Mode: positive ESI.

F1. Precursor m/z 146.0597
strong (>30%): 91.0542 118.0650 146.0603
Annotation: The ion is C9H8NO+. A better scan would help confirm this. tR 278 s.
Peak formulas, by exact mass: 146.0603 precursor; 118.0650 C8H8N+; 91.0542 C7H7+

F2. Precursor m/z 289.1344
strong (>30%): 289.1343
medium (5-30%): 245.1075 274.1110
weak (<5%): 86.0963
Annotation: Likely formula C19H16N2O ([M+H]+, ion C19H17N2O+). A better scan would help confirm this. tR 419 s.
Peak formulas, by exact mass: 289.1343 precursor; 274.1110 C18H14N2O+•; 245.1075 C17H13N2+

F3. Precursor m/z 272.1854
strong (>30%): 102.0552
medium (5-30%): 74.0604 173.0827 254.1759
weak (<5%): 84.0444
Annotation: Tentatively 3-hydroxy-C10-homoserine lactone, CCCCCCCC(O)CC(=O)NC1CCOC1=O or a related isomer (C14H25NO4, [M+H]+). Class: Carboxylic acids and derivatives. tR 457 s.
Structure candidates for C14H25NO4 [M+H]+, most likely first: 3-hydroxy-C10-homoserine lactone, CCCCCCCC(O)CC(=O)NC1CCOC1=O (0.46); CC(C)(C)C(C)(C)OCCC(=O)NC1CCOC1=O (0.04); none of these (0.50)
Peak formulas, by exact mass: 254.1759 C14H24NO3+; 102.0552 C4H8NO2+; 84.0444 C4H6NO+; 74.0604 C3H8NO+

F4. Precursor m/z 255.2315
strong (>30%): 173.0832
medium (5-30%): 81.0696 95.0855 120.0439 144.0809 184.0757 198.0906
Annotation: Small ions: 95.0855 C7H11+, 81.0696 C6H9+. No formula scored well. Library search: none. tR 698 s.

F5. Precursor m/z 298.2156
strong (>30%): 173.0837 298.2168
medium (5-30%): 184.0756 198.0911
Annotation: Likely formula C20H27NO ([M+H]+, ion C20H28NO+). tR 711 s.
Peak formulas, by exact mass: 298.2168 precursor; 198.0911 C13H12NO+; 184.0756 C12H10NO+; 173.0837 C11H11NO+•

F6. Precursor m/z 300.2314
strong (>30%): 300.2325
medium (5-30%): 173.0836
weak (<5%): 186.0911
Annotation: Likely formula C20H29NO ([M+H]+, ion C20H30NO+). Class: Quinolines and derivatives. tR 745 s.
Structure candidates for C20H29NO [M+H]+, most likely first: 1-methyl-2-n-decylquinolin-4(1h)-one, CCCCCCCCCCc1cc(=O)c2ccccc2n1C (0.14); none of these (0.86)
Peak formulas, by exact mass: 300.2325 precursor; 186.0911 C12H12NO+; 173.0836 C11H11NO+•

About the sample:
Organism or sample type: Burkholderia ambifaria
Mass spectrometer: impact II
Preparation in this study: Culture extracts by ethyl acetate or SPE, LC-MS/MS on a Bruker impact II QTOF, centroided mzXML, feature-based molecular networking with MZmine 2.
Run details: extract: ethyl acetate; strain: HI4274; medium: LB; time: 24 h
Dataset: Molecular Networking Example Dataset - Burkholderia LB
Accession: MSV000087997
